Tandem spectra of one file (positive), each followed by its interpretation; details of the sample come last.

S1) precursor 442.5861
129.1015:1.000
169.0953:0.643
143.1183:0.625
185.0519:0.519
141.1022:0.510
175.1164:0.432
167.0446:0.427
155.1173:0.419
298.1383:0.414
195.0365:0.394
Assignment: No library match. No confident formula. By mass alone: 155.1173 C8H15N2O+, 141.1022 C7H13N2O+. It comes off at 2.5 min.

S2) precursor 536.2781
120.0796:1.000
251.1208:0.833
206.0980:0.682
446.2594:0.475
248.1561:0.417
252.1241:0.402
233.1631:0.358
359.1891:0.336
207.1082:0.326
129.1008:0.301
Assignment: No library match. No confident formula. By mass alone: 120.0796 C8H10N+. It comes off at 2.8 min.

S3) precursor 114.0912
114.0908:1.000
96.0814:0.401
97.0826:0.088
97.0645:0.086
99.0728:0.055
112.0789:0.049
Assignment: Best ion formula, uncertain: C6H12NO+. This scan alone may not settle the call. It comes off at 0.9 min.

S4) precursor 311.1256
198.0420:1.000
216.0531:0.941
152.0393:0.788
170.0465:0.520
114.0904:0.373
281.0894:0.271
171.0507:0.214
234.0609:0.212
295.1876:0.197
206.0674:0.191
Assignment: Best ion formula, uncertain: C14H20ClN4O2+. It comes off at 0.9 min.

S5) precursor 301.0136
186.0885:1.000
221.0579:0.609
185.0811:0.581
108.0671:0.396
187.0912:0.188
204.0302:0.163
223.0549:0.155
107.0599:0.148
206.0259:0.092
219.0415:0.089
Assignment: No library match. No confident formula. Losses from the precursor: SO3 to 221.0579. By mass alone: 107.0599 C6H7N2+. It comes off at 0.5 min.

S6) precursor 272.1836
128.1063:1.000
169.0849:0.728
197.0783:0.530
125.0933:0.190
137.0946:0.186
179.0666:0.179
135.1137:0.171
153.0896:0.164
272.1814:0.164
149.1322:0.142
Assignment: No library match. No confident formula. By mass alone: 149.1322 C11H17+. It comes off at 3.6 min.

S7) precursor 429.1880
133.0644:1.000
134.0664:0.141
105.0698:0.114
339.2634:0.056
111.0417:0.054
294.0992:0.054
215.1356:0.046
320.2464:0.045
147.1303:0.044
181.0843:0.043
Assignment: Best ion formula, uncertain: C24H29O7+. This scan alone may not settle the call. (p = 0.90). It comes off at 3.8 min.
Peak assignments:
- 105.0698 C8H9+
- 133.0644 C9H9O+
- 181.0843 C10H13O3+

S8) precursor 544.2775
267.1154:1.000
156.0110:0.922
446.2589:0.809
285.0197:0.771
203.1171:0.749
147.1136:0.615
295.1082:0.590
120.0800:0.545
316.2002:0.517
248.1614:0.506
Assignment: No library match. No confident formula. By mass alone: 120.0800 C8H10N+. It comes off at 2.7 min.

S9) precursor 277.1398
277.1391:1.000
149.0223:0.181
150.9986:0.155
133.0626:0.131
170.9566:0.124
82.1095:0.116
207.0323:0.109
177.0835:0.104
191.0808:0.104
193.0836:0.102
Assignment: Best ion formula, uncertain: C14H22NaO4+. It comes off at 4.0 min.

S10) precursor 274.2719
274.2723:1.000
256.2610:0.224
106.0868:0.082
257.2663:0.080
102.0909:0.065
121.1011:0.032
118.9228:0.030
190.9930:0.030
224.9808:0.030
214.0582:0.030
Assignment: Best ion formula, uncertain: C16H36NO2+. It comes off at 4.1 min.

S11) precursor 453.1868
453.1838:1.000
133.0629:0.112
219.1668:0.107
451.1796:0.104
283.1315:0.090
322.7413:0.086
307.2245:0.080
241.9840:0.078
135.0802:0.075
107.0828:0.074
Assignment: Best ion formula, uncertain: C24H30NaO7+. This scan alone may not settle the call. It comes off at 4.5 min.

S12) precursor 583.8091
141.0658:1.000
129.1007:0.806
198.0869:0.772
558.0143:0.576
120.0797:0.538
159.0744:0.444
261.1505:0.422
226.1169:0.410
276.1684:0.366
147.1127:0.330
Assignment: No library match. No confident formula. By mass alone: 120.0797 C8H10N+. It comes off at 2.3 min.

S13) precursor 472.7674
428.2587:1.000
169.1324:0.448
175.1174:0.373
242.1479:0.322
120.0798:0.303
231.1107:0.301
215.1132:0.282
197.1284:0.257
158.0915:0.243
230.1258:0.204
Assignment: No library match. No confident formula. By mass alone: 120.0798 C8H10N+. It comes off at 2.7 min.

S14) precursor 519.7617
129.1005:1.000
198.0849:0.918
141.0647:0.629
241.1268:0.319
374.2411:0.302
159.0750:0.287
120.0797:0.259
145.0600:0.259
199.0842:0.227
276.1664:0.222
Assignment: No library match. No confident formula. By mass alone: 159.0750 C6H11N2O3+, 145.0600 C5H9N2O3+, 141.0647 C6H9N2O2+, 120.0797 C8H10N+. It comes off at 2.5 min.

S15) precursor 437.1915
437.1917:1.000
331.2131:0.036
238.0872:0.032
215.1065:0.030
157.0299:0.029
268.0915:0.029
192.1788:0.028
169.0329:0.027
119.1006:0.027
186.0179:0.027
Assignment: Best ion formula, uncertain: C24H30NaO6+. This scan alone may not settle the call. It comes off at 4.6 min.

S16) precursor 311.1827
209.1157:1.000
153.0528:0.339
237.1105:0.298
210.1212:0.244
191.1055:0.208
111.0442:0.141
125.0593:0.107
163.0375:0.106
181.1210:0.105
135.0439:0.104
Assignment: C17H27O5+; most likely C17H26O5 as [M+H]+. No structure assigned. (p = 0.86). It comes off at 4.4 min.
Peak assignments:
- 111.0442 C6H7O2+
- 125.0593 C7H9O2+ loss of C10H18O3
- 135.0439 C8H7O2+ loss of C9H20O3
- 163.0375 C9H7O3+ loss of C8H20O2
- 181.1210 C11H17O2+ loss of C6H10O3
- 191.1055 C12H15O2+ loss of C5H12O3
- 209.1157 C12H17O3+ loss of C5H10O2
- 237.1105 C13H17O4+ loss of C4H10O

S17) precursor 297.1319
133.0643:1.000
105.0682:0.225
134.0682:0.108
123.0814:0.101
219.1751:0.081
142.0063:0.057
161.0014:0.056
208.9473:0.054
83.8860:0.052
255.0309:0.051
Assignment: Best ion formula, uncertain: C15H21O6+. (p = 0.78). It comes off at 4.5 min.
Peak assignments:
- 133.0643 C9H9O+ loss of C6H12O5

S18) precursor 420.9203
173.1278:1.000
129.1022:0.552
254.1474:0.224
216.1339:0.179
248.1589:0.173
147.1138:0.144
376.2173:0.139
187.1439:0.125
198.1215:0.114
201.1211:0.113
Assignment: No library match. No confident formula. By mass alone: 129.1022 C6H13N2O+. It comes off at 2.4 min.

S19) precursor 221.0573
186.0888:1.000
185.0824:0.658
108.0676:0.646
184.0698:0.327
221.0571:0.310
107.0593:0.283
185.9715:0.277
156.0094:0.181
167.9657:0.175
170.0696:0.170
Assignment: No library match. No confident formula. By mass alone: 107.0593 C6H7N2+. It comes off at 2.8 min.

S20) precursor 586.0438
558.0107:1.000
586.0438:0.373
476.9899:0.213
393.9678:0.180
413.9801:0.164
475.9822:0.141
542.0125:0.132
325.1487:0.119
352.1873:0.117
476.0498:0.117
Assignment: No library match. No confident formula. Losses from the precursor: C2H4 to 558.0107. It comes off at 0.8 min.

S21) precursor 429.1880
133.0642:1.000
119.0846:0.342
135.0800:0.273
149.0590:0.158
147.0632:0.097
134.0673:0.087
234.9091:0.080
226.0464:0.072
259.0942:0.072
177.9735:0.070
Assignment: Best ion formula, uncertain: C24H29O7+. (p = 0.78). It comes off at 4.2 min.
Peak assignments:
- 119.0846 C9H11+
- 133.0642 C9H9O+
- 135.0800 C9H11O+
- 149.0590 C9H9O2+
- 259.0942 C15H15O4+ loss of C9H14O3

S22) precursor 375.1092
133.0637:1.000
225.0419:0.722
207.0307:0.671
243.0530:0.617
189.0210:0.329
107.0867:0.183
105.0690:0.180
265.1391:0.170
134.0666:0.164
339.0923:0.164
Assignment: Best ion formula, uncertain: C19H20ClN2O4+. (p = 0.54). It comes off at 3.4 min.
Peak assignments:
- 105.0690 C8H9+
- 133.0637 C9H9O+
- 189.0210 C10H6ClN2+ loss of C9H14O4
- 207.0307 C10H8ClN2O+ loss of C9H12O3
- 225.0419 C10H10ClN2O2+ loss of C9H10O2

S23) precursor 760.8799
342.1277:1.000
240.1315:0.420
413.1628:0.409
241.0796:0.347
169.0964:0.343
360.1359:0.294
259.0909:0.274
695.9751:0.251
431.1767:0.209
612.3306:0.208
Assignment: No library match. No confident formula. It comes off at 2.4 min.

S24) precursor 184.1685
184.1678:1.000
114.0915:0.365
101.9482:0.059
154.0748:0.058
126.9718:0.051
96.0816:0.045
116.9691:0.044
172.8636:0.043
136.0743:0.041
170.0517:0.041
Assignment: Best ion formula, uncertain: C11H22NO+. It comes off at 3.8 min.

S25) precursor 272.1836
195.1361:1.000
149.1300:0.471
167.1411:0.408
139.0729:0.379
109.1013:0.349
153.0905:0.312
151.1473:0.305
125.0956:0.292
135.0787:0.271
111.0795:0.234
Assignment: Best ion formula, uncertain: C14H26NO4+. Some main peaks are unassigned, so the spectrum may be mixed. It comes off at 4.0 min.

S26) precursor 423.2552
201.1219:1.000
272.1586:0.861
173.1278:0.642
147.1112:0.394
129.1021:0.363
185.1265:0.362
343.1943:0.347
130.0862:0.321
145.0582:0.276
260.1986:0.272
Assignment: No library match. No confident formula. By mass alone: 147.1112 C6H15N2O2+, 130.0862 C6H12NO2+, 129.1021 C6H13N2O+. It comes off at 2.6 min.

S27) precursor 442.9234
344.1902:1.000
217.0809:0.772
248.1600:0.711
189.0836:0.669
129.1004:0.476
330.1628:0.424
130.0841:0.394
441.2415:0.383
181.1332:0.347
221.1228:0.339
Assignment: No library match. No confident formula. It comes off at 2.6 min.

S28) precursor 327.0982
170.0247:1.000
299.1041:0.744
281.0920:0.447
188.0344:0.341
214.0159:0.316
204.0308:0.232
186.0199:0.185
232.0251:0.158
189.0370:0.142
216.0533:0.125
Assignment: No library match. No confident formula. Losses from the precursor: CO to 299.1041, CH2O2 to 281.0920. It comes off at 0.9 min.

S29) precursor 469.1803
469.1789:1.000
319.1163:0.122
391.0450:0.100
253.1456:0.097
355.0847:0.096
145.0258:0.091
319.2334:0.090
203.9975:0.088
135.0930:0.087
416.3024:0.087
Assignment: Best ion formula, uncertain: C24H30NaO8+. This scan alone may not settle the call. It comes off at 4.2 min.

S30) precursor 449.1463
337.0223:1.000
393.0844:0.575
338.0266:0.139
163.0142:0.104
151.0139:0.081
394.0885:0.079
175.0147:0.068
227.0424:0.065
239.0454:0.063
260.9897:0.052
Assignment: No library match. Candidate ion formulas, none certain: C21H26N2O7P+ (score 0.36, explains 81%). Losses from the precursor: C4H8 to 393.0844. It comes off at 4.1 min.

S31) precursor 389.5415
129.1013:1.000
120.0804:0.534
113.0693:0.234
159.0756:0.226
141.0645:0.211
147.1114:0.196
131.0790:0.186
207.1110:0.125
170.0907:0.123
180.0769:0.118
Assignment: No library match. No confident formula. By mass alone: 159.0756 C6H11N2O3+, 147.1114 C6H15N2O2+, 141.0645 C6H9N2O2+, 120.0804 C8H10N+. It comes off at 2.3 min.

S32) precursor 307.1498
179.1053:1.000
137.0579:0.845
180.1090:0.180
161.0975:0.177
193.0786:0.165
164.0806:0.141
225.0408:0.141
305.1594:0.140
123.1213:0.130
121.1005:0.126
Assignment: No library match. No confident formula. By mass alone: 121.1005 C9H13+. It comes off at 3.6 min.

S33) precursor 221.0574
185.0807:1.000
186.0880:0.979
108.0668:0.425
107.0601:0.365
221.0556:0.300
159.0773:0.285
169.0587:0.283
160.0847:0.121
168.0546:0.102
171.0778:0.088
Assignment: C10H10ClN4+; most likely C10H9ClN4 as [M+H]+. No structure assigned. This scan alone may not settle the call. (p = 0.76). It comes off at 0.5 min.
Peak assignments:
- 107.0601 C6H7N2+ loss of C4H3ClN2
- 108.0668 C6H8N2+•
- 159.0773 C9H9N3+•
- 185.0807 C10H9N4+ loss of HCl
- 186.0880 C10H10N4+•
- 221.0556 C10H10ClN4+ (precursor)

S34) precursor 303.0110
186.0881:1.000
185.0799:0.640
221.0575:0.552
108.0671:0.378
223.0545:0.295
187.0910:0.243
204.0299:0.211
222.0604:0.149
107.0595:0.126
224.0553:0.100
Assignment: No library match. No confident formula. Losses from the precursor: SO3 to 223.0545. It comes off at 0.6 min.

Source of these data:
Species: Homo sapiens
Instrument: maXis
Preparation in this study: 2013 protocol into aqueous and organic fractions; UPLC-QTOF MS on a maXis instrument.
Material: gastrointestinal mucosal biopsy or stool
Method: organic extract, maXis
Data set: Human dataset
